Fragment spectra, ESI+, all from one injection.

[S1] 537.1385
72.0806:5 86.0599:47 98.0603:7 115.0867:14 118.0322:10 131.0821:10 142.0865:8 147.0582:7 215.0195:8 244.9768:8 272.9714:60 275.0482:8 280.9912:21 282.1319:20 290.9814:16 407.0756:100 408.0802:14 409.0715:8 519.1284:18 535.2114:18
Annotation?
Losses from the precursor: H2O to 519.1284. By mass alone: 115.0867 C5H11N2O+, 86.0599 C4H8NO+, 72.0806 C4H10N+. Formula candidates: C20H29N2O13S+, score 0.09. RT = 374 s

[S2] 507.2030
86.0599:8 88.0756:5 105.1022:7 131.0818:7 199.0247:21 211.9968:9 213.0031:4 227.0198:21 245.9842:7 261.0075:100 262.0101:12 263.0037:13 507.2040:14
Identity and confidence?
By mass alone: 105.1022 C4H13N2O+, 86.0599 C4H8NO+. RT = 379 s

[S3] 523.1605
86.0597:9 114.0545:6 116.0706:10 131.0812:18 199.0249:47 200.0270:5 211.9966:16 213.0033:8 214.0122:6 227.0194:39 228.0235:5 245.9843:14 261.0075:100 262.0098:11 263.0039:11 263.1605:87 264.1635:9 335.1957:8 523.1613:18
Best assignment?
By mass alone: 116.0706 C5H10NO2+, 114.0545 C5H8NO2+, 86.0597 C4H8NO+. RT = 379 s

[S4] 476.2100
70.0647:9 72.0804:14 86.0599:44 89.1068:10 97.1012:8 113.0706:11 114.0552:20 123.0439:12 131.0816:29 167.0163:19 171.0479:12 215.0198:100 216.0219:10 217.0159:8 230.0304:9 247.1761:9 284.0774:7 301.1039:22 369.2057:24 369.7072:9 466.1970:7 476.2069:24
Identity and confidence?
By mass alone: 114.0552 C5H8NO2+, 113.0706 C5H9N2O+, 97.1012 C7H13+, 89.1068 C4H13N2+, 86.0599 C4H8NO+, 72.0804 C4H10N+, 70.0647 C4H8N+. RT = 381 s

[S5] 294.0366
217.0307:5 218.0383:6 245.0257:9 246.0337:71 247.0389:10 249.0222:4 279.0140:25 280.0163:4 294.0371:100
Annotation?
Losses from the precursor: CH4S to 246.0337. Formula candidates: C12H12N3O2S2+, score 0.75. The first would be C12H11N3O2S2 as [M+H]+. If C12H12N3O2S2+: fragments: 246.0337 C11H8N3O2S+, 218.0383 C10H8N3OS+. RT = 382 s

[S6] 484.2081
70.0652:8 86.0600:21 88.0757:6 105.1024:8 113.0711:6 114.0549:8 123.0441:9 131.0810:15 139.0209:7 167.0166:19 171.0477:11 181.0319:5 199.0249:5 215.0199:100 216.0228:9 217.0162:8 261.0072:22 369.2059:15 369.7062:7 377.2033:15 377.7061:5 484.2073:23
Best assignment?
By mass alone: 114.0549 C5H8NO2+, 113.0711 C5H9N2O+, 105.1024 C4H13N2O+, 88.0757 C4H10NO+, 86.0600 C4H8NO+, 70.0652 C4H8N+. RT = 384 s

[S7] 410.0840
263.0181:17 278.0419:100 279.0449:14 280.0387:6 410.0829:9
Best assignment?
Losses from the precursor: C5H8O4 to 278.0419. Formula candidates: C14H21NO11P+, score 0.64. If C14H21NO11P+: fragment formulas: 280.0387 C12H11NO5P+, 278.0419 C9H13NO7P+, 263.0181 C12H7O7+. RT = 384 s

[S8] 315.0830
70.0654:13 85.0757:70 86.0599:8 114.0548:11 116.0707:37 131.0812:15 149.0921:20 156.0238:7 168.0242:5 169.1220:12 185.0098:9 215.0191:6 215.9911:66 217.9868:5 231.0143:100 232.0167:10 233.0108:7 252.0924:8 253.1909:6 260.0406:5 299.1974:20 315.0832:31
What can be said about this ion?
By mass alone: 116.0707 C5H10NO2+, 114.0548 C5H8NO2+, 86.0599 C4H8NO+, 85.0757 C4H9N2+, 70.0654 C4H8N+. Formula candidates: C13H19N2O3S2+, score 0.10. RT = 385 s

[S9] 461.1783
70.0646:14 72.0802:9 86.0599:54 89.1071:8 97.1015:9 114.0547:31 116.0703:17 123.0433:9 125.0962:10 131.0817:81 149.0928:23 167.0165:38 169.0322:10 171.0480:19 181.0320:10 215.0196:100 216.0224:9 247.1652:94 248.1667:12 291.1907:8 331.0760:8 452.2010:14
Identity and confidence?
By mass alone: 116.0703 C5H10NO2+, 114.0547 C5H8NO2+, 97.1015 C7H13+, 89.1071 C4H13N2+, 86.0599 C4H8NO+, 72.0802 C4H10N+, 70.0646 C4H8N+. RT = 386 s

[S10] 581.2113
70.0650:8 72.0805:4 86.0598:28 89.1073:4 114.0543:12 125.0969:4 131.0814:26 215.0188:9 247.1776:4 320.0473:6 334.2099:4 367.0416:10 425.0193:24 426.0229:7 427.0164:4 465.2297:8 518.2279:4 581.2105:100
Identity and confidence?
By mass alone: 125.0969 C8H13O+, 89.1073 C4H13N2+, 86.0598 C4H8NO+, 72.0805 C4H10N+, 70.0650 C4H8N+. Often a marker: 70.0650 (proline immonium); isomers are possible. RT = 390 s

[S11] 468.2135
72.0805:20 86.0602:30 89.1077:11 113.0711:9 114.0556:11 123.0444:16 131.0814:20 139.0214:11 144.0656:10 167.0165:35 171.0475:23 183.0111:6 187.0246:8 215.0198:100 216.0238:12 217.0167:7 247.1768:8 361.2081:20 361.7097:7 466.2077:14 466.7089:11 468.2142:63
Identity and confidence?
By mass alone: 144.0656 C6H10NO3+, 114.0556 C5H8NO2+, 113.0711 C5H9N2O+, 89.1077 C4H13N2+, 86.0602 C4H8NO+, 72.0805 C4H10N+. Formula candidates: C25H30N3O6+, score 0.17. RT = 391 s

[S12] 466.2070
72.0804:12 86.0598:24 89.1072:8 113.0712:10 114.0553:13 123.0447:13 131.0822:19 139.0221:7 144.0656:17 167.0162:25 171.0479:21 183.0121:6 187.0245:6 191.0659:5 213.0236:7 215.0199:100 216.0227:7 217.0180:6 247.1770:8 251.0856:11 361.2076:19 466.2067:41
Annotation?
By mass alone: 144.0656 C6H10NO3+, 123.0447 C7H7O2+, 114.0553 C5H8NO2+, 113.0712 C5H9N2O+, 89.1072 C4H13N2+, 86.0598 C4H8NO+, 72.0804 C4H10N+. RT = 391 s

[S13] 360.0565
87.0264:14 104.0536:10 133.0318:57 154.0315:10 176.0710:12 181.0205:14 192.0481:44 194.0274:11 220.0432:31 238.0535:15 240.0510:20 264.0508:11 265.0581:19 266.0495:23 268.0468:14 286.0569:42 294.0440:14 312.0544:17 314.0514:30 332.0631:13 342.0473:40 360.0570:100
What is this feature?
Losses from the precursor: H2O to 342.0473, CH2O2 to 314.0514, CH4S to 312.0544, C2H2O3 to 286.0569. Formula candidates: C14H18NO6S2+, score 0.62. The first would be C14H17NO6S2 as [M+H]+. If C14H18NO6S2+: assigned ions: 342.0473 C14H16NO5S2+, 332.0631 C13H18NO5S2+, 314.0514 C13H16NO4S2+, 286.0569 C12H16NO3S2+, 268.0468 C12H14NO2S2+, 238.0535 C11H12NO3S+, 220.0432 C11H10NO2S+, 194.0274 C9H8NO2S+, 192.0481 C10H10NOS+, 176.0710 C10H10NO2+, 154.0315 C7H8NOS+, 133.0318 C5H9O2S+, 104.0536 C4H10NS+, 87.0264 C4H7S+. RT = 392 s

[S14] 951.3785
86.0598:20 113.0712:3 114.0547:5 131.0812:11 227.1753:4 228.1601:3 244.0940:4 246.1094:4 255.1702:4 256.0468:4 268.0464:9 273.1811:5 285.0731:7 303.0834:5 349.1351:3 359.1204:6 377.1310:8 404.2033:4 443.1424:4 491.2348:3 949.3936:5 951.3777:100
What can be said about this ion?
By mass alone: 114.0547 C5H8NO2+, 113.0712 C5H9N2O+, 86.0598 C4H8NO+. RT = 394 s

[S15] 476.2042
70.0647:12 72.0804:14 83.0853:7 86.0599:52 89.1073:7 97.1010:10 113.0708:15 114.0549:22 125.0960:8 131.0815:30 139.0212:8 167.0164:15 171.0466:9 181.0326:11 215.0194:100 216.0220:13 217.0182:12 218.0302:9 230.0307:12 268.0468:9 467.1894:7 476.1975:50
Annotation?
By mass alone: 114.0549 C5H8NO2+, 113.0708 C5H9N2O+, 97.1010 C7H13+, 89.1073 C4H13N2+, 86.0599 C4H8NO+, 83.0853 C6H11+, 72.0804 C4H10N+, 70.0647 C4H8N+. RT = 396 s

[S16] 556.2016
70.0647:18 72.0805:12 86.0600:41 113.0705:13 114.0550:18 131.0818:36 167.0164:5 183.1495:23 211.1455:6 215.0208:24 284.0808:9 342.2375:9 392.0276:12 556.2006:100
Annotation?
By mass alone: 114.0550 C5H8NO2+, 113.0705 C5H9N2O+, 86.0600 C4H8NO+, 72.0805 C4H10N+, 70.0647 C4H8N+. Often a marker: 70.0647 (proline immonium); isomers are possible. Formula candidates: C24H31N5NaO9+, score 0.12. RT = 396 s

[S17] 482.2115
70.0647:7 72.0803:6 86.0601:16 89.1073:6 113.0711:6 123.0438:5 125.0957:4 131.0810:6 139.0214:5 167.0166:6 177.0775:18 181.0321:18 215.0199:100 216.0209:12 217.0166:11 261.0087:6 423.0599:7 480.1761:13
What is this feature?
By mass alone: 113.0711 C5H9N2O+, 89.1073 C4H13N2+, 86.0601 C4H8NO+, 72.0803 C4H10N+, 70.0647 C4H8N+. RT = 405 s

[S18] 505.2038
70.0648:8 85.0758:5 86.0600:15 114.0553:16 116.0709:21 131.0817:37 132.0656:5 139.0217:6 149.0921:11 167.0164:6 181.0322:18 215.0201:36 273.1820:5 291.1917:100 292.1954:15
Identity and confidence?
By mass alone: 116.0709 C5H10NO2+, 114.0553 C5H8NO2+, 86.0600 C4H8NO+, 70.0648 C4H8N+. RT = 408 s

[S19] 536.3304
72.0807:5[C4H10N+] 86.0601:10[C4H8NO+] 131.0811:5 215.0183:10[C8H7O7+] 324.0406:7 349.2092:71 350.2119:10 363.2260:41 364.2294:7 534.7075:6 536.3284:100[C26H47N3NaO7+ precursor]
Which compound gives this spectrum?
Ion formula probably C26H47N3NaO7+. Confidence 0.67. RT = 411 s

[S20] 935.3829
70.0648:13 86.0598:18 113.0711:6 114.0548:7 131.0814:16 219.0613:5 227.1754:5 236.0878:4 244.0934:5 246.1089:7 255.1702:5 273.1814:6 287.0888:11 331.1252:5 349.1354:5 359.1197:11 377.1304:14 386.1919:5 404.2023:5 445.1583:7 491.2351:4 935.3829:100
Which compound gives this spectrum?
By mass alone: 114.0548 C5H8NO2+, 113.0711 C5H9N2O+, 86.0598 C4H8NO+, 70.0648 C4H8N+. Often a marker: 70.0648 (proline immonium); isomers are possible. RT = 419 s

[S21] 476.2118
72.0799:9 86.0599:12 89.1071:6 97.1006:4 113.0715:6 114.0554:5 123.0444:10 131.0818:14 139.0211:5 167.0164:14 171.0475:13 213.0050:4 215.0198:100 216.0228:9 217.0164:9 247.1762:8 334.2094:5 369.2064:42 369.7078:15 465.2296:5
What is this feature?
By mass alone: 114.0554 C5H8NO2+, 113.0715 C5H9N2O+, 89.1071 C4H13N2+, 86.0599 C4H8NO+, 72.0799 C4H10N+. RT = 426 s

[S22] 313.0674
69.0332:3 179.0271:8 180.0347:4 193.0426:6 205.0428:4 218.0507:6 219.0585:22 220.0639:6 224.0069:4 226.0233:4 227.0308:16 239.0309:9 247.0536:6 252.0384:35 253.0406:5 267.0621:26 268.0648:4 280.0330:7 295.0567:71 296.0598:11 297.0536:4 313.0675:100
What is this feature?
Losses from the precursor: H2O to 295.0567, CH2O2 to 267.0621. RT = 427 s

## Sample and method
Sample origin: Burkholderia cenocepacia
Acquired on: impact II
Preparation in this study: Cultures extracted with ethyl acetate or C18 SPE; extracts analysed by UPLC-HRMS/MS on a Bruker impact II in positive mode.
This injection: genotype: hmgA mutant (pyomelanin-producing); strain: K56-2; medium: M9 minimal medium; method: positive mode, impact II
Dataset: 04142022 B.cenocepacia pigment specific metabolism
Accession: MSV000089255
